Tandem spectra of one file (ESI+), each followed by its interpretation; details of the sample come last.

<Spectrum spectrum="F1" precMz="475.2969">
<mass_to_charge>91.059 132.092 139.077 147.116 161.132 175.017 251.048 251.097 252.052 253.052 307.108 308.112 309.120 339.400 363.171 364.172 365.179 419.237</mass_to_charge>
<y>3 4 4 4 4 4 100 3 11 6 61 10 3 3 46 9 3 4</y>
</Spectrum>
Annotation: Fragment formulas: 363.171 C20H28O4P+, 307.108 C16H20O4P+, 147.116 C11H15+. Ion C28H44O4P+, likely [M+H]+ of C28H43O4P; structure open. Retention 8.4 min.

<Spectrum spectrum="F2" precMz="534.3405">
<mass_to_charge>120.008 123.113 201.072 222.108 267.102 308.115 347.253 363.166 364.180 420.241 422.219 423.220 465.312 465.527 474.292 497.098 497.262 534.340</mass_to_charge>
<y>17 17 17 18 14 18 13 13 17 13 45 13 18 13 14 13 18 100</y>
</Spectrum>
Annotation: Unassigned. Retention 8.6 min.

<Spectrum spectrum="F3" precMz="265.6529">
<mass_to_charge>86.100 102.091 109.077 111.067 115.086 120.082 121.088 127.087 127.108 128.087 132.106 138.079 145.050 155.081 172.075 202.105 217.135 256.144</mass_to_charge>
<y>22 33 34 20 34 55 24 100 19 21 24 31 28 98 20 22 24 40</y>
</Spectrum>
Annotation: No annotation. Retention 4.0 min.

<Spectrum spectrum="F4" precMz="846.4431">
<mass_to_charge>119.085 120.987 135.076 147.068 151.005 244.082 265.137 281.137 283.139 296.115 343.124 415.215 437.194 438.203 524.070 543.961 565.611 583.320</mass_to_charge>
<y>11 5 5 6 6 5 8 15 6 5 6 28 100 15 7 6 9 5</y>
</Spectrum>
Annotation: Tentative composition C48H64NO12+. This ion alone may not settle the call. Estimated probability 0.69. Retention 6.2 min.

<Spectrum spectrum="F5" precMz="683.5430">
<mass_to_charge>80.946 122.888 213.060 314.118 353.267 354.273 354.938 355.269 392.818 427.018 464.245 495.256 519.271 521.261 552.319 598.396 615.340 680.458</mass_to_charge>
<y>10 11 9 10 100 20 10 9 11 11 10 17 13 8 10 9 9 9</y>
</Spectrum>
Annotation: Composition C38H76NaO8+; not identified further. This scan alone may not settle the call. Retention 8.4 min.

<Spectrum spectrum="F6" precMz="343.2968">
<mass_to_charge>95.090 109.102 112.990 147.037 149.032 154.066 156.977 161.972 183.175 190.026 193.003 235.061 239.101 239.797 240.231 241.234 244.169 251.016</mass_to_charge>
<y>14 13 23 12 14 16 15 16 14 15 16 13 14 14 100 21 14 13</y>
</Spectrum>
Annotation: Tentative composition C19H39N2O3+. Some main peaks are unassigned, so the spectrum may be mixed. Retention 5.5 min.

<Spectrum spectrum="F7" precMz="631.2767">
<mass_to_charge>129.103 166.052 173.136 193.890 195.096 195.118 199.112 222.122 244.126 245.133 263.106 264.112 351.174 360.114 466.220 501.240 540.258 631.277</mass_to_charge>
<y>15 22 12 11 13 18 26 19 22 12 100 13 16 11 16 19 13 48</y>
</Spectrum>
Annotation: Ion C26H43N6O10S+, likely [M+H]+ of C26H42N6O10S; structure open. This scan alone may not settle the call. Estimated probability 0.83. Retention 2.5 min.
Ranked candidates for C26H42N6O10S [M+H]+: 19% CS(=O)CCC(NC(=O)C1CCCN1C(=O)C(CCC(=O)O)NC(=O)C(CCCCN)NC(=O)C1CCC(=O)N1)C(=O)O (in silico) | 81% something else

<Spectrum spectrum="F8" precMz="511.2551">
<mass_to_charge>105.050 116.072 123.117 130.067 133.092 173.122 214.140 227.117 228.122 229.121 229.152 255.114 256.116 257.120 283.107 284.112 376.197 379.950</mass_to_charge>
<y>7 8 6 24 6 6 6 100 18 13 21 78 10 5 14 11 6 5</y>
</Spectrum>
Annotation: Ion C27H35N4O6+, likely [M+H]+ of C27H34N4O6; structure open. This scan alone may not settle the call. Estimated probability 0.90. Retention 4.7 min.

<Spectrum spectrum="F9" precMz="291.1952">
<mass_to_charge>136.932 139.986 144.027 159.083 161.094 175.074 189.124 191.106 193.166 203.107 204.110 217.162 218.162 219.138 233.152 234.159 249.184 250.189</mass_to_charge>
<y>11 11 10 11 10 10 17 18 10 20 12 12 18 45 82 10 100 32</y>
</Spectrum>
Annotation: Tentative composition C18H27O3+. Estimated probability 0.84. Retention 6.7 min.

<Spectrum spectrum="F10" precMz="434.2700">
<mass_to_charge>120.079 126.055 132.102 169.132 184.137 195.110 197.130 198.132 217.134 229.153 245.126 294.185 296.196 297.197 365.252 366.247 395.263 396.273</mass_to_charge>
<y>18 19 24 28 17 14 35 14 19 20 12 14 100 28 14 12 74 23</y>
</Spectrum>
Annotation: No annotation. Retention 4.6 min.

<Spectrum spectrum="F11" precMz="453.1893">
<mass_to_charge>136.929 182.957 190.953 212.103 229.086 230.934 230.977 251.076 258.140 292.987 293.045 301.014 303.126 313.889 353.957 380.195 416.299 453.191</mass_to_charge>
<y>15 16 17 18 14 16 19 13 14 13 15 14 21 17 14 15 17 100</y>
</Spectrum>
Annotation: Tentative composition C24H30NaO7+. This ion alone may not settle the call. Some main peaks are unassigned, so the spectrum may be mixed. Retention 5.9 min.

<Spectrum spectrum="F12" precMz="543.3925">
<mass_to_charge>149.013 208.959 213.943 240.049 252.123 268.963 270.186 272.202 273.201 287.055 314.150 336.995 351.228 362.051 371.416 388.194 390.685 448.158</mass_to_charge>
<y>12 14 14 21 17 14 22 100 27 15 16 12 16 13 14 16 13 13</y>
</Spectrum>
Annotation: Tentative composition C36H51N2O2+. This scan alone may not settle the call. Some main peaks are unassigned, so the spectrum may be mixed. Retention 6.3 min.

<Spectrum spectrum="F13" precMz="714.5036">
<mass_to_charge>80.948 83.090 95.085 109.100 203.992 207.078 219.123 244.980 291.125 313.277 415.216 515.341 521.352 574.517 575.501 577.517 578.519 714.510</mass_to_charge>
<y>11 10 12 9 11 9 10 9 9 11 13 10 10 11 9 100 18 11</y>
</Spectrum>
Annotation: Ion C37H74NNaO8P+, likely [M+Na]+ of C37H74NO8P; structure open. This scan alone may not settle the call. Estimated probability 0.73. Retention 9.3 min.

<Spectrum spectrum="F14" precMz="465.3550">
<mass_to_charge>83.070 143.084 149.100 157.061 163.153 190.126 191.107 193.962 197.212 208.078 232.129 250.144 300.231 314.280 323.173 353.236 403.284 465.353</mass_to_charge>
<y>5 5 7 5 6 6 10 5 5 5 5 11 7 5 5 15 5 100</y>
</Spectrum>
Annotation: Unassigned. Retention 9.0 min.

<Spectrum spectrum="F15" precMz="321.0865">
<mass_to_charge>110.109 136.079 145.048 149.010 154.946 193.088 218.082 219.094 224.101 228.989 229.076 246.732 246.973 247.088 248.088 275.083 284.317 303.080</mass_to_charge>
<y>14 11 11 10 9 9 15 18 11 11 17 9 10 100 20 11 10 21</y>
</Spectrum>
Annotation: Fragments: 247.088 C16H11N2O+, 229.076 C16H9N2+. Tentative composition C18H13N2O4+. Retention 5.1 min.

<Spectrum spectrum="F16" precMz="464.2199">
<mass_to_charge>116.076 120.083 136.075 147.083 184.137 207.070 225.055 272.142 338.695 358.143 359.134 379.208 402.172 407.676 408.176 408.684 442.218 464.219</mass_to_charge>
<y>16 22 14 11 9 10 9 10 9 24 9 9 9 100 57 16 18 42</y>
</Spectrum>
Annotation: No confident match or formula. Retention 4.4 min.

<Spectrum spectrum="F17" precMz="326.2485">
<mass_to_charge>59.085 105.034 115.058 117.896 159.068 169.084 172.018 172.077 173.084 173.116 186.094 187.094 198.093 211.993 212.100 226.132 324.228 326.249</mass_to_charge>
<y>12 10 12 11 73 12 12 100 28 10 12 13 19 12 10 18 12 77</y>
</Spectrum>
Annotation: Composition C22H32NO+; not identified further. Retention 7.3 min.

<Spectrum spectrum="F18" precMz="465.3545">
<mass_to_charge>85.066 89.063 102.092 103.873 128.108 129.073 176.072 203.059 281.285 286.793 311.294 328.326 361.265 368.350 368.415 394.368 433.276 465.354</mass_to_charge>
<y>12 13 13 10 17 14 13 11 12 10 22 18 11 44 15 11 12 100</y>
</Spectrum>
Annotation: Fragments with one fitting formula: 102.092 C5H12NO+. Retention 8.5 min.

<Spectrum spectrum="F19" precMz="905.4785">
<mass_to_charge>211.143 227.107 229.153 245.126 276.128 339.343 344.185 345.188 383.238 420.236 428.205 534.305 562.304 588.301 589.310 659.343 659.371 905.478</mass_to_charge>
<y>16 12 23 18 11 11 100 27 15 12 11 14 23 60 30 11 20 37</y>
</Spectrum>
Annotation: [M+H]+ of C46H64N8O11; a weak lead is CC(NC(=O)C(NC(=O)C(N)Cc1ccccc1)C(C)C)C(=O)N1CCCC1C(=O)NC(Cc1ccccc1)C(=O)N1CCCC1C(=O)NC(CCC(=O)O)C(=O)NC(C(=O)O)C(C)C or something close to it. Likely class: Carboxylic acids and derivatives. This scan alone may not settle the call. Estimated probability 0.59. Retention 4.4 min.
Ranked candidates for C46H64N8O11 [M+H]+: 59% CC(NC(=O)C(NC(=O)C(N)Cc1ccccc1)C(C)C)C(=O)N1CCCC1C(=O)NC(Cc1ccccc1)C(=O)N1CCCC1C(=O)NC(CCC(=O)O)C(=O)NC(C(=O)O)C(C)C | 41% something else

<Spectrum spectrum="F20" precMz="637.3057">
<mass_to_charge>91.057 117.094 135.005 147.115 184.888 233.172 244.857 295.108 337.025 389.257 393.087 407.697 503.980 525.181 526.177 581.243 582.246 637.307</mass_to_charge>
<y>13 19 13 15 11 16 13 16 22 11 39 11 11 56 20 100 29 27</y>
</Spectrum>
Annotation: Tentative composition C23H46N6NaO13+. This scan alone may not settle the call. Retention 8.7 min.

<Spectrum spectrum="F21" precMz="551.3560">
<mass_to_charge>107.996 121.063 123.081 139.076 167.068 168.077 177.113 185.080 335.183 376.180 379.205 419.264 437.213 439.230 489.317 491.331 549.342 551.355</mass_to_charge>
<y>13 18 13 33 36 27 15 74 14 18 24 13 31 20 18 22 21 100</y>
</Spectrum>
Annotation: Ion C29H52NaO8+, likely [M+Na]+ of C29H52O8; structure open. This scan alone may not settle the call. Estimated probability 0.79. Retention 9.5 min.

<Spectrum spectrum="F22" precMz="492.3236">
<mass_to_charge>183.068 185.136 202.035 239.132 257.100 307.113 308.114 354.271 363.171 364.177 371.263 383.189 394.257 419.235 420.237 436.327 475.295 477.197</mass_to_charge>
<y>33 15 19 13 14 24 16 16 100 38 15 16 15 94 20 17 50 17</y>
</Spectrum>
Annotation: Tentative composition C30H42N3O3+. This scan alone may not settle the call. Estimated probability 0.72. Retention 8.4 min.

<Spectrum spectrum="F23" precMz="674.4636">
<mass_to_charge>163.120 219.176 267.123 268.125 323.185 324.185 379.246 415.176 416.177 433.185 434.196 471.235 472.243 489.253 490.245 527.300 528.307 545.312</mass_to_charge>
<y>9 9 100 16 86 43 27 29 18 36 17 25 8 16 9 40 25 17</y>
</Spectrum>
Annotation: Tentative composition C39H64NO8+. This ion alone may not settle the call. Estimated probability 0.67. Retention 8.6 min.

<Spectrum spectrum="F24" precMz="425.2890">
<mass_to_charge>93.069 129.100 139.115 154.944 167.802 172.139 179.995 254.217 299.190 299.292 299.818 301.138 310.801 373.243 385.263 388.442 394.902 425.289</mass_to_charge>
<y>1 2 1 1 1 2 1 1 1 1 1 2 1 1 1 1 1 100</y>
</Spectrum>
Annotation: Tentative composition C22H42NaO6+. This scan alone may not settle the call. Retention 8.6 min.

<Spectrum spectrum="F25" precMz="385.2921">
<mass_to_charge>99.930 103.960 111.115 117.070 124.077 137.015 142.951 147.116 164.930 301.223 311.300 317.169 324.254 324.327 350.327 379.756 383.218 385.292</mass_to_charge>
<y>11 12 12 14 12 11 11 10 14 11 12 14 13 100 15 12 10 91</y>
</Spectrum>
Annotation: Fragments with one fitting formula: 147.116 C11H15+, 124.077 C7H10NO+, 117.070 C9H9+. Retention 7.8 min.

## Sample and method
Organism listed for the study: Homo sapiens
MS platform: maXis
Study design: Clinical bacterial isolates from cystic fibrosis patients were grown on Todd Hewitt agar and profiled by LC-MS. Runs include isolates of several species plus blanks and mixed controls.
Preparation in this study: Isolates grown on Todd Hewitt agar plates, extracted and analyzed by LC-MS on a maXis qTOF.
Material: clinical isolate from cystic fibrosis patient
Medium: Todd Hewitt agar
Study: CF Strains Todd Hewitt Agar
Tags: Cystic fibrosis, bacterial isolates
